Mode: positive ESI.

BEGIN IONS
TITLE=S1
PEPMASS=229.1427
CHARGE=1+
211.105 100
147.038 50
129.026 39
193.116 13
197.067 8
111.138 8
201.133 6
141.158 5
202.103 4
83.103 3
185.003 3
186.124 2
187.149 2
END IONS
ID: Ion formula probably C12H21O4+. This scan alone may not settle the call. Some main peaks are unassigned, so the spectrum may be mixed. Elutes at 606 s.

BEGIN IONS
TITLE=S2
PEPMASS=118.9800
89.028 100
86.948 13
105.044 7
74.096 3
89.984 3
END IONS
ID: Reads as inorganic or metal-containing ion. This scan alone may not settle the call. (p = 0.78). Elutes at 607 s.

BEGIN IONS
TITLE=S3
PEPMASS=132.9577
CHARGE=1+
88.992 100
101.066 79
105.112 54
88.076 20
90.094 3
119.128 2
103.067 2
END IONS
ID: Reads as inorganic or metal-containing ion. This scan alone may not settle the call. (p = 0.71). Elutes at 607 s.

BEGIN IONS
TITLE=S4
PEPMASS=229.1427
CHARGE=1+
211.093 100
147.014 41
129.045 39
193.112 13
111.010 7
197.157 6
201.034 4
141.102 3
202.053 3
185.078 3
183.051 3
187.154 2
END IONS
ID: Ion formula probably C12H21O4+. This scan alone may not settle the call. Some main peaks are unassigned, so the spectrum may be mixed. Elutes at 607 s.

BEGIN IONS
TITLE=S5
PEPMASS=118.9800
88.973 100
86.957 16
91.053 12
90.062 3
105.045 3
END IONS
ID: Reads as inorganic or metal-containing ion. This scan alone may not settle the call. (p = 0.78). Elutes at 608 s.

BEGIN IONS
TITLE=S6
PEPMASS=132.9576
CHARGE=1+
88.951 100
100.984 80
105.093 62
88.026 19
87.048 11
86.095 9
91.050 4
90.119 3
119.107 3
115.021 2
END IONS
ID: Reads as inorganic or metal-containing ion. This scan alone may not settle the call. (p = 0.66). Elutes at 608 s.

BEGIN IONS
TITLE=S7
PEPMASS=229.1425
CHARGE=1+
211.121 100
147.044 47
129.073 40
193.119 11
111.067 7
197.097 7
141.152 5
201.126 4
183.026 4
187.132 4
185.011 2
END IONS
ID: Ion formula probably C12H21O4+. This scan alone may not settle the call. Some main peaks are unassigned, so the spectrum may be mixed. Elutes at 608 s.

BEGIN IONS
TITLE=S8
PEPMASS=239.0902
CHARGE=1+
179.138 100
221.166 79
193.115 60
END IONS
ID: Ion formula probably C12H15O5+. This scan alone may not settle the call. Some main peaks are unassigned, so the spectrum may be mixed. Elutes at 609 s.

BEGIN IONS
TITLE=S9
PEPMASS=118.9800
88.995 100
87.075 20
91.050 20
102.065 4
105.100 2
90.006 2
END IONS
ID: Reads as inorganic or metal-containing ion. This scan alone may not settle the call. (p = 0.78). Elutes at 609 s.

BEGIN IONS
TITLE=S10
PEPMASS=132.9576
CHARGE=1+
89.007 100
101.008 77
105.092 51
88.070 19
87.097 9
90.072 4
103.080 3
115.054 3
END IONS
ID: Reads as inorganic or metal-containing ion. This scan alone may not settle the call. (p = 0.77). Elutes at 609 s.

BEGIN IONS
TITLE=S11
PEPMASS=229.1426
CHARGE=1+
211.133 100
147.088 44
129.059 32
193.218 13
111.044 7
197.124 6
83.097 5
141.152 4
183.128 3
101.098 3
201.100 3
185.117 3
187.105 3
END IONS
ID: Ion formula probably C12H21O4+. This scan alone may not settle the call. (p = 0.66). Elutes at 609 s.
Assigned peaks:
111.044 = C6H7O2+ loss of C6H14O2
211.133 = C12H19O3+ loss of H2O

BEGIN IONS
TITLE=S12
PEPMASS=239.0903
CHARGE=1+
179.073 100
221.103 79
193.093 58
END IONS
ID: Ion formula probably C12H15O5+. This scan alone may not settle the call. Some main peaks are unassigned, so the spectrum may be mixed. Elutes at 610 s.

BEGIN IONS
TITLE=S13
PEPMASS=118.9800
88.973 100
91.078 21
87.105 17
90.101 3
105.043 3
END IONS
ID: Reads as inorganic or metal-containing ion. This scan alone may not settle the call. (p = 0.78). Elutes at 610 s.

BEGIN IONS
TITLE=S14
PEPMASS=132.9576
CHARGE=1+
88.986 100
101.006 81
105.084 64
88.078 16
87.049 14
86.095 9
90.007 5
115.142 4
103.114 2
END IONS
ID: Reads as inorganic or metal-containing ion. This scan alone may not settle the call. (p = 0.70). Elutes at 610 s.

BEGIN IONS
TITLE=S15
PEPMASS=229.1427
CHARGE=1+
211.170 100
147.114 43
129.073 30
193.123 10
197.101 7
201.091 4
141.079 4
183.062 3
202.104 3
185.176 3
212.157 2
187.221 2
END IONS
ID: Ion formula probably C12H21O4+. This scan alone may not settle the call. Some main peaks are unassigned, so the spectrum may be mixed. Elutes at 610 s.

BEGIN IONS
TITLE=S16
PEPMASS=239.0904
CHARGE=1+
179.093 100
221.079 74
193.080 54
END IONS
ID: Ion formula probably C12H15O5+. This scan alone may not settle the call. Elutes at 611 s.

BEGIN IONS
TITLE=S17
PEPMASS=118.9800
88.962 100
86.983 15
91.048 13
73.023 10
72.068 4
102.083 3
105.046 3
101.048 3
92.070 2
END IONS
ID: Reads as inorganic or metal-containing ion. This scan alone may not settle the call. (p = 0.78). Elutes at 611 s.

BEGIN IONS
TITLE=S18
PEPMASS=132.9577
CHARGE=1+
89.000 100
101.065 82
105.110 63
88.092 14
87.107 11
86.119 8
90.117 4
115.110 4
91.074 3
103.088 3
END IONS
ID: Reads as inorganic or metal-containing ion. This scan alone may not settle the call. (p = 0.66). Elutes at 611 s.

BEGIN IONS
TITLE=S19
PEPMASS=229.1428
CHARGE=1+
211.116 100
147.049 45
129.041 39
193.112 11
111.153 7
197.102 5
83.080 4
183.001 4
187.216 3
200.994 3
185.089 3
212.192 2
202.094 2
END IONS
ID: Ion formula probably C12H21O4+. This scan alone may not settle the call. Some main peaks are unassigned, so the spectrum may be mixed. Elutes at 611 s.

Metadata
Species: Homo sapiens
Mass spectrometer: LTQ Orbitrap Velos (Thermo Scientific)
Material: maternal plasma
Data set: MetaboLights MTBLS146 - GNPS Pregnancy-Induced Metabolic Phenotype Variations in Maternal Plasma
